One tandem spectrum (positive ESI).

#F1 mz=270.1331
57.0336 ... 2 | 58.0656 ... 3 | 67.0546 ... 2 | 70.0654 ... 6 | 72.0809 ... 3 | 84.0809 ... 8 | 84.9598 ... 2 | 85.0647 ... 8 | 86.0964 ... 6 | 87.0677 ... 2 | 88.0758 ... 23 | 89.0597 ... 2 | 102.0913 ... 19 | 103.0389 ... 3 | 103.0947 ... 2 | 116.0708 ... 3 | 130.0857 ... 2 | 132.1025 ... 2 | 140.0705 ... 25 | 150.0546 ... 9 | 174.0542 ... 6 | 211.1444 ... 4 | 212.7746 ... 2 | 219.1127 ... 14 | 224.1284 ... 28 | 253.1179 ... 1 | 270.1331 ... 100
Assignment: Best ion formula, uncertain: C13H20NO5+. This scan alone may not settle the call. Estimated probability 0.65. Elutes at 0.9 min.
Fragment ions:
- m/z 57.0336 C3H5O+
- m/z 58.0656 C3H8N+
- m/z 67.0546 C5H7+
- m/z 70.0654 C4H8N+
- m/z 72.0809 C4H10N+
- m/z 84.0809 C5H10N+
- m/z 85.0647 C5H9O+
- m/z 86.0964 C5H12N+
- m/z 88.0758 C4H10NO+
- m/z 89.0597 C4H9O2+
- m/z 102.0913 C5H12NO+
- m/z 103.0389 C4H7O3+
- m/z 116.0708 C5H10NO2+
- m/z 130.0857 C6H12NO2+
- m/z 132.1025 C6H14NO2+
- m/z 140.0705 C7H10NO2+
- m/z 150.0546 C8H8NO2+
- m/z 174.0542 C10H8NO2+ (loss of C3H12O3)
- m/z 224.1284 C12H18NO3+ (loss of CH2O2)
- m/z 270.1331 C13H20NO5+ precursor

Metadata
Organism: Mus musculus
Mass spectrometer: Q Exactive
Preparation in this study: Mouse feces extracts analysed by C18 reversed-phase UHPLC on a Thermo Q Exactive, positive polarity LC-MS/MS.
Run details: genotype: wild type; material: feces; medium: normal chow diet
Study: SEED - Fpr1
